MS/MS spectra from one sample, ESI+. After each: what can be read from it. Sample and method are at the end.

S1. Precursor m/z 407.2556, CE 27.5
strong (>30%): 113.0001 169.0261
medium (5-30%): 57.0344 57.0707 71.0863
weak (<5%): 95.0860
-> C20H40O6P+; most likely C20H39O6P as [M+H]+. No structure assigned. Class: Glycerophospholipids. Confidence 0.81.
Annotated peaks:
- m/z 57.0344 C3H5O+
- m/z 57.0707 C4H9+
- m/z 71.0863 C5H11+
- m/z 95.0860 C7H11+
- m/z 113.0001 CH6O4P+
- m/z 169.0261 C4H10O5P+
Ranked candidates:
- CCCCCCCCCCCCCCCC(=O)OCC1COP(=O)(OC)O1 as [M+H]+ (in silico): 0.16
- CCCCCCCCCCCCCCCC(=O)OCC(O)COP(=O)(O)OC as [M+H-H2O]+: 0.09
- something else: 0.75

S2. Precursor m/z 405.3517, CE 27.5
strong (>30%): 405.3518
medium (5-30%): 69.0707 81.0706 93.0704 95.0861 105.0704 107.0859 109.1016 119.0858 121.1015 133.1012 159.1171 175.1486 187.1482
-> Fragments with one fitting formula: 159.1171 C12H15+, 133.1012 C10H13+, 121.1015 C9H13+, 119.0858 C9H11+, 109.1016 C8H13+, 107.0859 C8H11+, 105.0704 C8H9+, 95.0861 C7H11+, 93.0704 C7H9+. Formula: undetermined. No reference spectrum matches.

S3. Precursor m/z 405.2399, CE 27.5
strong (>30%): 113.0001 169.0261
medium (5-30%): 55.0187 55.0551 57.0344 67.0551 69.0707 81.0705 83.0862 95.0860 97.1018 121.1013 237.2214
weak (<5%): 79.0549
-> Fragments with one fitting formula: 121.1013 C9H13+, 95.0860 C7H11+, 81.0705 C6H9+. Tentative formulas, best first: C20H38O6P+, score 0.41. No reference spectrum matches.

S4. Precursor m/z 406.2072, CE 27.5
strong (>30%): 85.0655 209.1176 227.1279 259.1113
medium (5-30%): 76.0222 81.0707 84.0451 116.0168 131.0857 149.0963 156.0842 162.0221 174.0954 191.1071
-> The ion is C18H32NO9+. Confidence 1.00.
Annotated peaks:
- m/z 81.0707 C6H9+
- m/z 85.0655 C5H9O+
- m/z 131.0857 C10H11+
- m/z 149.0963 C10H13O+
- m/z 191.1071 C12H15O2+
- m/z 209.1176 C12H17O3+
- m/z 227.1279 C12H19O4+

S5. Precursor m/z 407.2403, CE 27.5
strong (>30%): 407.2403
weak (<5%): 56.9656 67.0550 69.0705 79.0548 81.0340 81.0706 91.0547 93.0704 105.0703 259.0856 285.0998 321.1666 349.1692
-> Fragments with one fitting formula: 105.0703 C8H9+, 93.0704 C7H9+, 91.0547 C7H7+, 81.0340 C5H5O+, 79.0548 C6H7+. Often a marker: 91.0547 (benzyl or tropylium); isomers are possible. Formula: undetermined. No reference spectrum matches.

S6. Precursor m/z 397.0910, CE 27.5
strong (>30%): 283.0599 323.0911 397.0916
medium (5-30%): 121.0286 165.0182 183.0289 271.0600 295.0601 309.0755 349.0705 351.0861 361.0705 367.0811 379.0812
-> C21H17O8+; most likely C21H16O8 as [M+H]+. No structure assigned. Confidence 0.77.
Annotated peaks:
- m/z 121.0286 C7H5O2+
- m/z 165.0182 C8H5O4+
- m/z 183.0289 C8H7O5+
- m/z 271.0600 C15H11O5+
- m/z 283.0599 C16H11O5+
- m/z 295.0601 C17H11O5+
- m/z 309.0755 C18H13O5+
- m/z 323.0911 C19H15O5+
- m/z 349.0705 C20H13O6+
- m/z 351.0861 C20H15O6+
- m/z 361.0705 C21H13O6+
- m/z 367.0811 C20H15O7+
- m/z 379.0812 C21H15O7+
- m/z 397.0916 C21H17O8+ precursor

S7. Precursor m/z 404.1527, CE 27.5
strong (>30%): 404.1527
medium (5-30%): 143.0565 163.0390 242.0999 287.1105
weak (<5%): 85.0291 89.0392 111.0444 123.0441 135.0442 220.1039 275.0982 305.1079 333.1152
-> Losses from the precursor: C6H10O5 to 242.0999. Fragments with one fitting formula: 123.0441 C7H7O2+, 111.0444 C6H7O2+. Formula: undetermined. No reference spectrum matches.

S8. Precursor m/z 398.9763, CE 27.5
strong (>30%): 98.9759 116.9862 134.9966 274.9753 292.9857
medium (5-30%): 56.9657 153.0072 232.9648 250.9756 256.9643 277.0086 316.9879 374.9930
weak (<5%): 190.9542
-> Likely inorganic or metal-containing ion. Confidence 0.80.

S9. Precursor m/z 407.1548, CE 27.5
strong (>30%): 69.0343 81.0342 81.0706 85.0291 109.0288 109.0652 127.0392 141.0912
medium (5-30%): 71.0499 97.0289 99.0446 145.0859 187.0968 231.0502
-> C17H27O11+; most likely C17H26O11 as [M+H]+. No structure assigned. Confidence 0.88.
Annotated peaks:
- m/z 69.0343 C4H5O+
- m/z 71.0499 C4H7O+
- m/z 81.0342 C5H5O+
- m/z 81.0706 C6H9+
- m/z 85.0291 C4H5O2+
- m/z 97.0289 C5H5O2+
- m/z 99.0446 C5H7O2+
- m/z 109.0288 C6H5O2+
- m/z 109.0652 C7H9O+
- m/z 127.0392 C6H7O3+
- m/z 141.0912 C8H13O2+
- m/z 145.0859 C7H13O3+
- m/z 187.0968 C9H15O4+
- m/z 231.0502 C9H11O7+

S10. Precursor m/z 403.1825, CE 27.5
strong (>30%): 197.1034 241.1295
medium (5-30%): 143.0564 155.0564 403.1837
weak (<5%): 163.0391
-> Losses from the precursor: C6H10O5 to 241.1295. Tentative formulas, best first: C16H27N4O8+, score 0.23. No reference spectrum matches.

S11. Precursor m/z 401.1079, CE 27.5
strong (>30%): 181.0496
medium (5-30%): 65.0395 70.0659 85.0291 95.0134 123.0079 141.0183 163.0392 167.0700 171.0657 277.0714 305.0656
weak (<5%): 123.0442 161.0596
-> Fragments with one fitting formula: 171.0657 C8H11O4+, 141.0183 C6H5O4+. Formula: undetermined. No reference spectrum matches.

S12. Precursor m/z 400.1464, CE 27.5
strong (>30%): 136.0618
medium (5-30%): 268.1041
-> Tentatively Nc1ncnc2c1ncn2C1OC(COC2OC(CO)C(O)C2O)C(O)C1O or a related isomer (C15H21N5O8, [M+H]+). Confidence 0.51.
Annotated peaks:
- m/z 136.0618 C5H6N5+
- m/z 268.1041 C10H14N5O4+
Ranked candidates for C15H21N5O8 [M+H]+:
- Nc1ncnc2c1ncn2C1OC(COC2OC(CO)C(O)C2O)C(O)C1O: 0.34
- Nc1ncnc2c1ncn2C1OC(CO)C(OC2OC(CO)C(O)C2O)C1O: 0.18
- Nc1ncnc2c1ncn2C1OC(CO)C(O)C1OC1OC(CO)C(O)C1O: 0.11
- Nc1ncnc2c1ncn2C1OC(COC2OCC(O)C(O)C2O)C(O)C1O: 0.04
- OCC1OC(Nc2ncnc3c2ncn3C2OC(CO)C(O)C2O)C(O)C1O: 0.04
- something else: 0.29

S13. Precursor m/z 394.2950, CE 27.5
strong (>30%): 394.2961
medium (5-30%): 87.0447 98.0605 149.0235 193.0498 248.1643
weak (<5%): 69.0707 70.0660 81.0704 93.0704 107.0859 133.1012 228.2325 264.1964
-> Ion formula probably C23H40NO4+. Confidence 0.78.
Annotated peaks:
- m/z 69.0707 C5H9+
- m/z 70.0660 C4H8N+
- m/z 81.0704 C6H9+
- m/z 87.0447 C4H7O2+
- m/z 93.0704 C7H9+
- m/z 98.0605 C5H8NO+
- m/z 107.0859 C8H11+
- m/z 133.1012 C10H13+
- m/z 149.0235 C8H5O3+
- m/z 193.0498 C10H9O4+
- m/z 228.2325 C14H30NO+
- m/z 248.1643 C15H22NO2+
- m/z 264.1964 C16H26NO2+
- m/z 394.2961 C23H40NO4+ precursor

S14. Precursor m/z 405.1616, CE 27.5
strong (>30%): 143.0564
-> Tentative formulas, best first: C15H25N4O9+, score 0.27. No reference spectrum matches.

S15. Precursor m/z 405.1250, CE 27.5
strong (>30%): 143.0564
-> Ion formula probably C14H21N4O10+. Confidence 0.62.
Annotated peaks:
- m/z 143.0564 C4H7N4O2+

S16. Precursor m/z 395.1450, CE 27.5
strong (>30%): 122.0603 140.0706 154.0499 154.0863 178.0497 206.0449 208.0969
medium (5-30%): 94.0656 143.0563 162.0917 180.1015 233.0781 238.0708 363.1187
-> Ion formula probably C18H23N2O8+. Confidence 0.78.
Annotated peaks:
- m/z 94.0656 C6H8N+
- m/z 122.0603 C7H8NO+
- m/z 140.0706 C7H10NO2+
- m/z 154.0499 C7H8NO3+
- m/z 154.0863 C8H12NO2+
- m/z 162.0917 C10H12NO+
- m/z 178.0497 C9H8NO3+
- m/z 180.1015 C10H14NO2+
- m/z 206.0449 C10H8NO4+
- m/z 208.0969 C11H14NO3+
- m/z 238.0708 C11H12NO5+
- m/z 363.1187 C17H19N2O7+

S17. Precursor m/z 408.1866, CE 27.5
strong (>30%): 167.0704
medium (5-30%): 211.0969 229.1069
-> Tentatively COc1cc(CC(O)CO)cc(OC)c1OC1OC(CO)C(O)C(O)C1O or a related isomer (C17H26O10, [M+NH4]+). Confidence 0.52.
Annotated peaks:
- m/z 167.0704 C9H11O3+
- m/z 211.0969 C11H15O4+
- m/z 229.1069 C11H17O5+
Ranked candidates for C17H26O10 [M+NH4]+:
- COc1cc(CC(O)CO)cc(OC)c1OC1OC(CO)C(O)C(O)C1O: 0.52
- Todatriol glucoside, COc1cc(CC(O)COC2OC(CO)C(O)C(O)C2O)cc(O)c1OC: 0.10
- COc1cc(CC(O)COC2OC(CO)C(O)C(O)C2O)cc(OC)c1O: 0.06
- something else: 0.32

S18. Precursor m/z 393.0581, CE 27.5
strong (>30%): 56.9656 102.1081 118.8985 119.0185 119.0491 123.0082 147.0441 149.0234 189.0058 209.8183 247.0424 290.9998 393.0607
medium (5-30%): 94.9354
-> Ion formula probably C19H14NaO8+.

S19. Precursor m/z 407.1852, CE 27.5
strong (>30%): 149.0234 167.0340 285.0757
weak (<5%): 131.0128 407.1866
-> C25H27O5+; most likely C25H26O5 as [M+H]+. No structure assigned. Confidence 0.83.
Annotated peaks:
- m/z 149.0234 C8H5O3+
- m/z 167.0340 C8H7O4+
- m/z 285.0757 C16H13O5+
- m/z 407.1866 C25H27O5+ precursor

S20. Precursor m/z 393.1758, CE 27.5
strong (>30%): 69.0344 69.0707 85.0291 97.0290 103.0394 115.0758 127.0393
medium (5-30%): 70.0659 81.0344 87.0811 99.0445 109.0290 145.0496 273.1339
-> Losses from the precursor: C12H20O10 to 69.0707. Fragments with one fitting formula: 145.0496 C6H9O4+, 127.0393 C6H7O3+, 115.0758 C6H11O2+, 109.0290 C6H5O2+, 103.0394 C4H7O3+, 99.0445 C5H7O2+, 97.0290 C5H5O2+. Formula: undetermined. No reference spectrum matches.

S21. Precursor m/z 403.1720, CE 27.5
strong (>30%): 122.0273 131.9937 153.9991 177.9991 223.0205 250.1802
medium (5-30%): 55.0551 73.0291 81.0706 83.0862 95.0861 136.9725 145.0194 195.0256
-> Ion formula probably C18H31N2O4S2+. Confidence 0.59.
Annotated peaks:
- m/z 55.0551 C4H7+
- m/z 73.0291 C3H5O2+
- m/z 81.0706 C6H9+
- m/z 83.0862 C6H11+
- m/z 95.0861 C7H11+
- m/z 122.0273 C3H8NO2S+
- m/z 131.9937 C4H6NS2+
- m/z 136.9725 C3H5O2S2+
- m/z 153.9991 C3H8NO2S2+
- m/z 177.9991 C5H8NO2S2+
- m/z 223.0205 C6H11N2O3S2+
- m/z 250.1802 C15H24NO2+

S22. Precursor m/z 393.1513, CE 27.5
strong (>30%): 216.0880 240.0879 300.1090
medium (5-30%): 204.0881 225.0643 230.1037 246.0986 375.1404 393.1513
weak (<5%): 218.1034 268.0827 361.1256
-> Tentatively COC(=O)NC(C(=O)OC)C(O)Cc1c(C)nc2n(C)c3nc[nH]c3c(=O)n12 (C16H20N6O6, [M+H]+). Class: Carboxylic acids and derivatives. Confidence 0.66.
Annotated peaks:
- m/z 204.0881 C9H10N5O+
- m/z 216.0880 C10H10N5O+
- m/z 230.1037 C11H12N5O+
- m/z 240.0879 C12H10N5O+
- m/z 246.0986 C11H12N5O2+
- m/z 300.1090 C14H14N5O3+
- m/z 361.1256 C15H17N6O5+
- m/z 375.1404 C16H19N6O5+
- m/z 393.1513 C16H21N6O6+ precursor
Ranked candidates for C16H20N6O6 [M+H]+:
- COC(=O)NC(C(=O)OC)C(O)Cc1c(C)nc2n(C)c3nc[nH]c3c(=O)n12: 0.66
- COC(=O)NC(CC(O)c1c(C)nc2n(C)c3nc[nH]c3c(=O)n12)C(=O)OC (in silico): 0.03
- something else: 0.31

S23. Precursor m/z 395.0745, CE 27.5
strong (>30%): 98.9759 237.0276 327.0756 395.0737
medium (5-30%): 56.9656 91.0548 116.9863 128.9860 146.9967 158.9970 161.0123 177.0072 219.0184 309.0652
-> Fragments with one fitting formula: 91.0548 C7H7+. Formula: undetermined. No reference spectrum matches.

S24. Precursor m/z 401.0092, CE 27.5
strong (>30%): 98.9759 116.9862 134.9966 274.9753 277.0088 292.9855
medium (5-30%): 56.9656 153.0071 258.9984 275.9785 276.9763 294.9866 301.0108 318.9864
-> Likely calcium adduct ion: CaC13H15NO9S+. Confidence 0.72.

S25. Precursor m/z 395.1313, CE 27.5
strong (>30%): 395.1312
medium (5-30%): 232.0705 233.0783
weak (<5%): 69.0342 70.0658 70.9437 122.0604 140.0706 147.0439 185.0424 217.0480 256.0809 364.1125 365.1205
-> Likely Syringin, COc1cc(C=CCO)cc(OC)c1OC1OC(CO)C(O)C(O)C1O or a close isomer (C17H24O9, [M+Na]+). Confidence 0.86.
Annotated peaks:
- m/z 69.0342 C4H5O+
- m/z 147.0439 C9H7O2+
- m/z 185.0424 C6H10NaO5+
- m/z 217.0480 C10H10NaO4+
- m/z 232.0705 C11H13NaO4+•
- m/z 233.0783 C11H14NaO4+
- m/z 364.1125 C16H21NaO8+•
- m/z 365.1205 C16H22NaO8+
- m/z 395.1312 C17H24NaO9+ precursor
Ranked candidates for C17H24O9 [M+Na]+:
- Syringin, COc1cc(C=CCO)cc(OC)c1OC1OC(CO)C(O)C(O)C1O: 0.86
- something else: 0.14

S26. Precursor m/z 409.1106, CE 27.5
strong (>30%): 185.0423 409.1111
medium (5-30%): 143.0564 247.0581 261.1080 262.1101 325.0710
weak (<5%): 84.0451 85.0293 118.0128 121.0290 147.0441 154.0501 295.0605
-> Losses from the precursor: C6H10O5 to 247.0581. Fragments with one fitting formula: 154.0501 C7H8NO3+. Formula: undetermined. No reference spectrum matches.

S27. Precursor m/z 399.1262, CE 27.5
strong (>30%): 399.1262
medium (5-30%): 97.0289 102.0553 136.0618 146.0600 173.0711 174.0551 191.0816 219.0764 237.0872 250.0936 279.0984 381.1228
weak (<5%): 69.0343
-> Fragments with one fitting formula: 136.0618 C5H6N5+, 102.0553 C4H8NO2+, 97.0289 C5H5O2+. Often a marker: 136.0618 (protonated adenine); isomers are possible. Tentative formulas, best first: C14H19N6O8+, score 0.26. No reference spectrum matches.

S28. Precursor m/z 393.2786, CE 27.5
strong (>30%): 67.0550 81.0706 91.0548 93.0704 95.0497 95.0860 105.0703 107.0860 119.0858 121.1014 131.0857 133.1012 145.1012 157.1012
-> C27H37O2+; most likely C27H36O2 as [M+H]+. No structure assigned. Class: Prenol lipids. Confidence 0.74.
Annotated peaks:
- m/z 67.0550 C5H7+
- m/z 81.0706 C6H9+
- m/z 91.0548 C7H7+
- m/z 93.0704 C7H9+
- m/z 95.0497 C6H7O+
- m/z 95.0860 C7H11+
- m/z 105.0703 C8H9+
- m/z 107.0860 C8H11+
- m/z 119.0858 C9H11+
- m/z 121.1014 C9H13+
- m/z 131.0857 C10H11+
- m/z 133.1012 C10H13+
- m/z 145.1012 C11H13+
- m/z 157.1012 C12H13+
Ranked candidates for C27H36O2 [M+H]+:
- 3-hydroxy-10'-apo-alpha-carotenal, CC(C=CC=O)=CC=CC=C(C)C=CC=C(C)C=CC1C(C)=CC(O)CC1(C)C: 0.37
- something else: 0.63

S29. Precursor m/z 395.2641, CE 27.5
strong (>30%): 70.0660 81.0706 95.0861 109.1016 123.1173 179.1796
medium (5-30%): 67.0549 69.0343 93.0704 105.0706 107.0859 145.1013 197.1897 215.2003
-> Losses from the precursor: C6H12O6 to 215.2003. Fragments with one fitting formula: 145.1013 C11H13+, 123.1173 C9H15+, 109.1016 C8H13+, 107.0859 C8H11+, 95.0861 C7H11+, 93.0704 C7H9+. Formula: undetermined. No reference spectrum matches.

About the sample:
Species named by the depositors: Wisteria sinensis
Mass spectrometer: Q Exactive
Project: Reference metabolome of Wisteria sinensis, several tissues, redundant spectra removed
